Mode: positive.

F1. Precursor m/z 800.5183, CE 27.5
86.0968: 100% C5H12N+ | 146.9813: 71% C2H5NaO4P+ | 184.0726: 60% | 617.4514: 57% | 800.5168: 56% precursor | 741.4440: 52% C41H67NaO8P+ (loss of C3H9N) | 93.0702: 33% C7H9+ | 67.0548: 27% C5H7+ | 79.0545: 26% C6H7+ | 124.9996: 26% | 71.0735: 18% | 81.0702: 17% C6H9+ | 95.0857: 15% C7H11+ | 91.0545: 14% C7H7+
Best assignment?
C44H76NNaO8P+; most likely C44H76NO8P as [M+Na]+. No structure assigned.

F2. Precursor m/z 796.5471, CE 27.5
184.0728: 100% C5H15NO4P+ | 86.0967: 50% C5H12N+ | 124.9996: 34% C2H6O4P+ | 796.5493: 10% precursor | 60.0814: 9% C3H10N+ | 71.0735: 7% | 104.1070: 4% C5H14NO+ | 98.9842: 4% H4O4P+
What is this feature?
C44H79NO9P+; most likely C44H78NO9P as [M+H]+. No structure assigned. Class: Glycerophospholipids.

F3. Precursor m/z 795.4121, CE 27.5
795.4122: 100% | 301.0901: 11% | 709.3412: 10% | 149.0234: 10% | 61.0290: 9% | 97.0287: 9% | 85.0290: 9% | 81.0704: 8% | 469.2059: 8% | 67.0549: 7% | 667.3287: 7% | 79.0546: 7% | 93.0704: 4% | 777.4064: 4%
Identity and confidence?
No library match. No confident formula. Fragments with one fitting formula: 97.0287 C5H5O2+, 79.0546 C6H7+.

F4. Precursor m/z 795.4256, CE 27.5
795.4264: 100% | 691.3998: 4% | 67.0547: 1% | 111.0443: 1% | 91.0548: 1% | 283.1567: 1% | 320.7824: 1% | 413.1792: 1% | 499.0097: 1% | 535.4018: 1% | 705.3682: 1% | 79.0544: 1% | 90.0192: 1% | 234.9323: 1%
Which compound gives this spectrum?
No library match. No confident formula. Fragments with one fitting formula: 111.0443 C6H7O2+, 79.0544 C6H7+, 67.0547 C5H7+.

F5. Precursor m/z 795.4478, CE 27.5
795.4487: 100% precursor | 501.2288: 18% C22H38NaO11+ | 535.2856: 7% C27H44NaO9+ | 85.0287: 6% C4H5O2+ | 79.0548: 6% C6H7+ | 93.0703: 5% C7H9+ | 73.0289: 5% C3H5O2+ | 81.0705: 5% C6H9+ | 283.1521: 5% C13H24NaO5+ | 61.0291: 5% C2H5O2+ | 67.0549: 5% C5H7+ | 184.0735: 5% C9H12O4+• | 81.0340: 5% C5H5O+ | 91.0547: 5% C7H7+
Identity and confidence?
Tentative composition C40H68NaO14+.

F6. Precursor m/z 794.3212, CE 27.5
191.0697: 100% C11H11O3+ | 181.0489: 99% C9H9O4+ | 167.0698: 81% C9H11O3+ | 417.1530: 35% C22H25O8+ | 163.0748: 29% C10H11O2+ | 263.0907: 28% C14H15O5+ | 131.0489: 25% C9H7O+ | 103.0544: 25% C8H7+ | 161.0592: 16% C10H9O2+ | 133.0646: 13% C9H9O+ | 385.1257: 12% | 148.0516: 11% C9H8O2+• | 105.0700: 10% C8H9+ | 107.0491: 10% C7H7O+
Which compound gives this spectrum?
Tentatively COc1cc(C(O)C(CO)Oc2c(OC)cc(C3OC(c4cc(OC)c(O)c(OC)c4)C4COCC34)cc2OC)ccc1OC1OC(CO)C(O)C(O)C1O or a related isomer (C38H48O17, [M+NH4]+). Class: Lignan glycosides.

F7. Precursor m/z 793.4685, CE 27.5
793.4672: 100% precursor | 297.1662: 30% C14H26NaO5+ | 81.0701: 11% C6H9+ | 67.0548: 9% C5H7+ | 93.0700: 8% C7H9+ | 95.0858: 8% C7H11+ | 73.0288: 8% C3H5O2+ | 61.0291: 7% C2H5O2+ | 91.0545: 6% C7H7+ | 519.2941: 6% | 85.0287: 6% C4H5O2+ | 515.2446: 6% C23H40NaO11+ | 79.0548: 5% C6H7+ | 92.0871: 5%
Annotation?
Tentative composition C41H70NaO13+.

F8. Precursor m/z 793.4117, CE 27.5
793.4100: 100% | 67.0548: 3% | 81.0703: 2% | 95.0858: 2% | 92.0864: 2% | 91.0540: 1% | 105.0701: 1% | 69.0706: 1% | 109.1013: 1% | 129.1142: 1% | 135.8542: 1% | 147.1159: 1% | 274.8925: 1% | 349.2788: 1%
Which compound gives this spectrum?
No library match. No confident formula. Fragments with one fitting formula: 109.1013 C8H13+, 105.0701 C8H9+, 95.0858 C7H11+, 91.0540 C7H7+, 81.0703 C6H9+.

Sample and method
Study organism: Nerium oleander
MS platform: Q Exactive
Study: Reference metabolome of Nerium oleander, several tissues, redundant spectra removed
